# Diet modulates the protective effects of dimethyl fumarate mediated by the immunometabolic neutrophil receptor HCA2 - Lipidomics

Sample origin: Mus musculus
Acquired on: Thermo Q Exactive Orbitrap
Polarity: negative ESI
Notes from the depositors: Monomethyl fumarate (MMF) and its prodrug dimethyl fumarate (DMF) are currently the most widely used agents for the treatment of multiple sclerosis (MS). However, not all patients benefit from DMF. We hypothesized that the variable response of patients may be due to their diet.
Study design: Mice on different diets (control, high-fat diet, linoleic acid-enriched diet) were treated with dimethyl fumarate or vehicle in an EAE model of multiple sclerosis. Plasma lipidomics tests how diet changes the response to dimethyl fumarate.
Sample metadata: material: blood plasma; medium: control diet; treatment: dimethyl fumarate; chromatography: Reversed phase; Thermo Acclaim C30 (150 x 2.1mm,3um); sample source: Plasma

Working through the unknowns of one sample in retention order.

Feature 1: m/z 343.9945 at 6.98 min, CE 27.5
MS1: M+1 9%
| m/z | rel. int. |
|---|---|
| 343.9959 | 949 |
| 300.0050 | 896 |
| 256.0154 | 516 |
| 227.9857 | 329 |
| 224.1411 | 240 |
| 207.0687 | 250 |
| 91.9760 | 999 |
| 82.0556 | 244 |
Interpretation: Losses from the precursor: CO2 to 300.0050. Formula candidates: C8H12NO10P2- (69% of fragment height). Top candidate: [M-H]- of C8H13NO10P2. Under C8H12NO10P2-: fragment formulas: 300.0050 C7H12NO8P2-, 256.0154 C6H12NO6P2-, 227.9857 C4H8NO6P2-. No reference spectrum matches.

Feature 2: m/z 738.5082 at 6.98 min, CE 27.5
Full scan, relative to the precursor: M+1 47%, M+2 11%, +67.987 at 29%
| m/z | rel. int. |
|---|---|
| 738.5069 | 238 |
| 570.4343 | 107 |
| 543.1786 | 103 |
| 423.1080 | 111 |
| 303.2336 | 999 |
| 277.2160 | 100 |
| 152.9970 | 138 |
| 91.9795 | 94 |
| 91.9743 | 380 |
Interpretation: Ion C41H73NO8P-, likely [M-H]- of C41H74NO8P; structure open. Likely class: Glycerophospholipids. (p = 0.92).
Chance of each structure for C41H74NO8P [M-H]-: 26% CCC=CCC=CCC=CCC=CCCCCCCC(=O)OC(COC(=O)CCCCCCCCCCCCC)COP(=O)(O)OCCN(C)C; 20% CCC=CCC=CCC=CCC=CCCCCCCC(=O)OCC(COP(=O)(O)OCCN(C)C)OC(=O)CCCCCCCCCCCCC; 54% none of these
Assigned peaks: 152.9970 = C3H6O5P-; 277.2160 = C18H29O2-; 303.2336 = C20H31O2-; 738.5069 = C41H73NO8P- precursor

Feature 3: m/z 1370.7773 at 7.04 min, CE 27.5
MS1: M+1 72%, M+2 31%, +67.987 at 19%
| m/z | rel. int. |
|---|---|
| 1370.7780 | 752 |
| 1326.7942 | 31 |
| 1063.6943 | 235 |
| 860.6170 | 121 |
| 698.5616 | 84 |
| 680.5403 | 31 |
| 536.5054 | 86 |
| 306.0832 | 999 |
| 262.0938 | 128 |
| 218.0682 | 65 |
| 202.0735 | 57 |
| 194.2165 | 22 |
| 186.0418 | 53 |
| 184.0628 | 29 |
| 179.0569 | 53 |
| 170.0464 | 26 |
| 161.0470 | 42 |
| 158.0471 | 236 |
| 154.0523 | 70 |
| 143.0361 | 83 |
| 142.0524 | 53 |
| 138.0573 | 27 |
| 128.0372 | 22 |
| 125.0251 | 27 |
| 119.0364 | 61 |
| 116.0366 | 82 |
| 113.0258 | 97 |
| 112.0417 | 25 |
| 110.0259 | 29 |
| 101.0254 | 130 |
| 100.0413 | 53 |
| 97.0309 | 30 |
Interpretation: [M-H]- of C65H117N3O27; a weak lead is CCCCCCCCCCCCCC=CC(O)C(COC1OC(CO)C(OC2OC(CO)C(OC3OC(CO)C(O)C(O)C3NC(C)=O)C(OC3(C(=O)O)CC(O)C(NC(=O)CO)C(C(O)C(O)CO)O3)C2O)C(O)C1O)NC(=O)CCCCCCCCCCCCCCC or something close to it. Likely class: Sphingolipids. (p = 0.52).
Chance of each structure for C65H117N3O27 [M-H]-: 41% CCCCCCCCCCCCCC=CC(O)C(COC1OC(CO)C(OC2OC(CO)C(OC3OC(CO)C(O)C(O)C3NC(C)=O)C(OC3(C(=O)O)CC(O)C(NC(=O)CO)C(C(O)C(O)CO)O3)C2O)C(O)C1O)NC(=O)CCCCCCCCCCCCCCC; 8% GM2 t18:0/16:1, CCCCCCC=CCCCCCCCC(=O)NC(COC1OC(CO)C(OC2OC(CO)C(OC3OC(CO)C(O)C(O)C3NC(C)=O)C(OC3(C(=O)O)CC(O)C(NC(C)=O)C(C(O)C(O)CO)O3)C2O)C(O)C1O)C(O)C(O)CCCCCCCCCCCCCC; 51% none of these
Assigned peaks: 100.0413 = C4H6NO2-; 101.0254 = C4H5O3-; 113.0258 = C5H5O3-; 116.0366 = C4H6NO3-; 119.0364 = C4H7O4-; 142.0524 = C6H8NO3-; 143.0361 = C6H7O4-; 154.0523 = C7H8NO3-; 158.0471 = C6H8NO4-; 161.0470 = C6H9O5-; 179.0569 = C6H11O6-; 186.0418 = C7H8NO5-; 202.0735 = C8H12NO5-; 218.0682 = C8H12NO6-; 262.0938 = C10H16NO7-; 306.0832 = C11H16NO9-; 860.6170 = C46H86NO13-; 1370.7780 = C65H116N3O27- precursor

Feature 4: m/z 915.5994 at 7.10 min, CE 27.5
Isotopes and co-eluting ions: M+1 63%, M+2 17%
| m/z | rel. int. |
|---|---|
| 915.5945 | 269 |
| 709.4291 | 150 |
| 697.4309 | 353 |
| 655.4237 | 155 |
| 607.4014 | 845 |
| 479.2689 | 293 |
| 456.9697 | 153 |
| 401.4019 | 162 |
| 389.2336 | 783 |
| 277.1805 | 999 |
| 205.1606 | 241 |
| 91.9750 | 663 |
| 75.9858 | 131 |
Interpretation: [M-H]- of C56H84O10; a weak lead is CC(C)(C)c1cc(CCC(=O)OCC(CO)(COC(=O)CCc2cc(C(C)(C)C)c(O)c(C(C)(C)C)c2)COC(=O)CCc2cc(C(C)(C)C)c(O)c(C(C)(C)C)c2)cc(C(C)(C)C)c1O or something close to it. (p = 0.52).
Chance of each structure for C56H84O10 [M-H]-: 36% CC(C)(C)c1cc(CCC(=O)OCC(CO)(COC(=O)CCc2cc(C(C)(C)C)c(O)c(C(C)(C)C)c2)COC(=O)CCc2cc(C(C)(C)C)c(O)c(C(C)(C)C)c2)cc(C(C)(C)C)c1O; 64% none of these
Assigned peaks: 205.1606 = C14H21O-; 277.1805 = C17H25O3-; 389.2336 = C23H33O5-; 401.4019 = C25H53O3-; 479.2689 = C26H39O8-; 607.4014 = C38H55O6-; 655.4237 = C39H59O8-; 697.4309 = C41H61O9-; 709.4291 = C42H61O9-; 915.5945 = C56H83O10- precursor

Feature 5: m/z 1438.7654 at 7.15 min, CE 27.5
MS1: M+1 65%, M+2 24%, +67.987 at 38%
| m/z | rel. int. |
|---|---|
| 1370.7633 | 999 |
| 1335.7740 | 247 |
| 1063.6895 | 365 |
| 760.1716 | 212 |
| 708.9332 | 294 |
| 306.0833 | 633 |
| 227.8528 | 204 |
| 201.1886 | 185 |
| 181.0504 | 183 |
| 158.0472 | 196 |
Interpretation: The ion is C66H117N3NaO29-. This ion alone may not settle the call.

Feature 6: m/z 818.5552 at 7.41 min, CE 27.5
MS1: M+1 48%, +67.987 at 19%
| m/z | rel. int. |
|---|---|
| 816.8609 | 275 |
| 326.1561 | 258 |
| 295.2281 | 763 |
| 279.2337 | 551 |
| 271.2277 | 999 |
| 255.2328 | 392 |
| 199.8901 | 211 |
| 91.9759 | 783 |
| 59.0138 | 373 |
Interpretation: A weak lead: PC 34:2;O, C42H80NO9P, [M+HCOO]-. This scan alone may not settle the call. (p = 0.66).
Assigned peaks: 59.0138 = C2H3O2-; 255.2328 = C16H31O2-; 271.2277 = C16H31O3-; 279.2337 = C18H31O2-; 295.2281 = C18H31O3-

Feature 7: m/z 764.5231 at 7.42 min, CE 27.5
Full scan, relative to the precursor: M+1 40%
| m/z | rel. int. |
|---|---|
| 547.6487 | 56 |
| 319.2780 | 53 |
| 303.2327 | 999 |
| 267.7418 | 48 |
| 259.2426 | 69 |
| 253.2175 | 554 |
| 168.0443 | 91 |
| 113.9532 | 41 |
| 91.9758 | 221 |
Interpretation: Ion C43H75NO8P-, likely [M-H]- of C43H76NO8P; structure open. Likely class: Glycerophospholipids. (p = 0.97).
Chance of each structure for C43H76NO8P [M-H]-: 29% CCCCCC=CCC=CCC=CCC=CCCCC(=O)OC(COC(=O)CCCCCCCC=CCCCCCC)COP(=O)(O)OCCN(C)C; 17% CCCCCC=CCC=CCC=CCC=CCCCC(=O)OCC(COP(=O)(O)OCCN(C)C)OC(=O)CCCCCCCC=CCCCCCC; 54% none of these
Assigned peaks: 168.0443 = C4H11NO4P-; 253.2175 = C16H29O2-; 259.2426 = C19H31-; 303.2327 = C20H31O2-

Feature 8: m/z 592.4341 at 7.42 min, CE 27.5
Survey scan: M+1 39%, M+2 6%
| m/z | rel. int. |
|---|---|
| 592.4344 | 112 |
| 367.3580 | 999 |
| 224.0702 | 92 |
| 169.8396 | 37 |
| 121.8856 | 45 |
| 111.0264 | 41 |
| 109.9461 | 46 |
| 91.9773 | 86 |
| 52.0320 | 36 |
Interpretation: Ion formula probably C31H63NO7P-. (p = 0.60).
Chance of each structure for C31H64NO7P [M-H]-: 42% CCCCCCCCCCCCCCCCCCCCCCCC(=O)OCC(O)COP(=O)(O)OCCN(C)C; 58% none of these
Assigned peaks: 224.0702 = C7H15NO5P-; 367.3580 = C24H47O2-; 592.4344 = C31H63NO7P- precursor

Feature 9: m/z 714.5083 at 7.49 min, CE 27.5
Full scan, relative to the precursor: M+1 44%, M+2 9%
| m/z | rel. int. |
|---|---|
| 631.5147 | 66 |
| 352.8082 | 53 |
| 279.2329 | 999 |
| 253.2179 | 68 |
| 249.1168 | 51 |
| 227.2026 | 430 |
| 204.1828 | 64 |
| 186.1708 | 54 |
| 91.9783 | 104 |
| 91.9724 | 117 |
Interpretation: Ion C39H73NO8P-, likely [M-H]- of C39H74NO8P; structure open. (p = 0.96).
Chance of each structure for C39H74NO8P [M-H]-: 26% CCCCCC=CCC=CCCCCCCCC(=O)OC(COC(=O)CCCCCCCCCCCCC)COP(=O)(O)OCCN(C)C; 22% CCCCCC=CCC=CCCCCCCCC(=O)OCC(COP(=O)(O)OCCN(C)C)OC(=O)CCCCCCCCCCCCC; 52% none of these
Assigned peaks: 227.2026 = C14H27O2-; 253.2179 = C16H29O2-; 279.2329 = C18H31O2-

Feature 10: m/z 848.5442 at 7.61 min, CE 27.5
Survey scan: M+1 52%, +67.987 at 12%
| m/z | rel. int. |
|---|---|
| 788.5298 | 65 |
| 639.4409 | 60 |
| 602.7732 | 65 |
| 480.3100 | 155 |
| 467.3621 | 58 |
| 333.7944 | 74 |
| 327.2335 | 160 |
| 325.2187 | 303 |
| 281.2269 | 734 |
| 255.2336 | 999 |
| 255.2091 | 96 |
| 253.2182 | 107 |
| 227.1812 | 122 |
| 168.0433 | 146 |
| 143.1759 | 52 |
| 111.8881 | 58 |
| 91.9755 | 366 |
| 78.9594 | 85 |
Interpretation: Likely the lipid PC 38:7 (C46H78NO8P, [M+HCOO]-). (p = 0.80).
Assigned peaks: 78.9594 = O3P-; 168.0433 = C4H11NO4P-; 227.1812 = C17H23-; 253.2182 = C16H29O2-; 255.2336 = C16H31O2-; 639.4409 = C36H64O7P-; 788.5298 = C45H75NO8P- loss of C2H4O2

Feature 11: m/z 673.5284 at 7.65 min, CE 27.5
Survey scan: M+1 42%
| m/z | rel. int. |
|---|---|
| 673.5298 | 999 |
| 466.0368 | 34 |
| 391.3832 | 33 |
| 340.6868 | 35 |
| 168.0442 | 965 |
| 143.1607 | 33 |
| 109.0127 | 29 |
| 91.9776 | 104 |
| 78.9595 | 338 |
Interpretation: Ion C37H74N2O6P-, likely [M-H]- of C37H75N2O6P; structure open. (p = 0.83).
Assigned peaks: 78.9595 = O3P-; 168.0442 = C4H11NO4P-; 673.5298 = C37H74N2O6P- precursor

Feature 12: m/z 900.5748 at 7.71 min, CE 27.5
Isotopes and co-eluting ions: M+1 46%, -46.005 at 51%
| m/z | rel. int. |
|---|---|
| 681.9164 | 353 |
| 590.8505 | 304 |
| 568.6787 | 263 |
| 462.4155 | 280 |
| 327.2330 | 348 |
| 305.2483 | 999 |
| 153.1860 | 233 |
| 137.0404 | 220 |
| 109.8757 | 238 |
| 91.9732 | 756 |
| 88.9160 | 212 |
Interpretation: Ion formula probably C51H83NO10P-. Much of the strong signal is not assigned to this ion.

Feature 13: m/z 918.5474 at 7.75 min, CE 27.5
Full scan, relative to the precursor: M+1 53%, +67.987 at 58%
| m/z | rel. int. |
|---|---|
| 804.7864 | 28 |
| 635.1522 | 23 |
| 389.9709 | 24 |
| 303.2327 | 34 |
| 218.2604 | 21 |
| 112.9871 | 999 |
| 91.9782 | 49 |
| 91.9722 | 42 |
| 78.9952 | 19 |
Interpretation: Ion formula probably C48H82NNaO12P-. This ion alone may not settle the call. (p = 0.87)

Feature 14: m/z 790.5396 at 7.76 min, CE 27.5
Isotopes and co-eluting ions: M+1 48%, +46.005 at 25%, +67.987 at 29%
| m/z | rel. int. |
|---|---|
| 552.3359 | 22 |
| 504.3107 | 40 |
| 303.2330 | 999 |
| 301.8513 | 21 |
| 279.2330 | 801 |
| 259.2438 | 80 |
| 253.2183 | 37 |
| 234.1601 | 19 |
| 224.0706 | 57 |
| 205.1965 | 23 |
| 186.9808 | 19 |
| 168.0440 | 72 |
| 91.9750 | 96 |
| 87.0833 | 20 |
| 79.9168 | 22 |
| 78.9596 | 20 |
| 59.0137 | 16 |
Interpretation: Ion C45H77NO8P-, likely [M-H]- of C45H78NO8P; structure open. Likely class: Glycerophospholipids. (p = 0.98).
Chance of each structure for C45H78NO8P [M-H]-: 30% PE-NMe2(20:4(5Z,8Z,11Z,14Z)/18:2(9Z,12Z)), CCCCCC=CCC=CCC=CCC=CCCCC(=O)OCC(COP(=O)(O)OCCN(C)C)OC(=O)CCCCCCCC=CCC=CCCCCC; 29% PE-NMe2(18:2(9Z,12Z)/20:4(5Z,8Z,11Z,14Z)), CCCCCC=CCC=CCC=CCC=CCCCC(=O)OC(COC(=O)CCCCCCCC=CCC=CCCCCC)COP(=O)(O)OCCN(C)C; 41% none of these
Assigned peaks: 168.0440 = C4H11NO4P-; 259.2438 = C19H31-; 279.2330 = C18H31O2-; 303.2330 = C20H31O2-; 504.3107 = C25H47NO7P-

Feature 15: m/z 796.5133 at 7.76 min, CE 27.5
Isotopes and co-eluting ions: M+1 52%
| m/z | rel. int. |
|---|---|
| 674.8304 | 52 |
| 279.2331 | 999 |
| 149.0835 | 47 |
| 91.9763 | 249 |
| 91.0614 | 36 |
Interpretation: Likely the lipid PE 38:5;O2 (C43H76NO10P, [M-H]-). (p = 0.75).
Assigned peaks: 149.0835 = C6H13O4-; 279.2331 = C18H31O2-
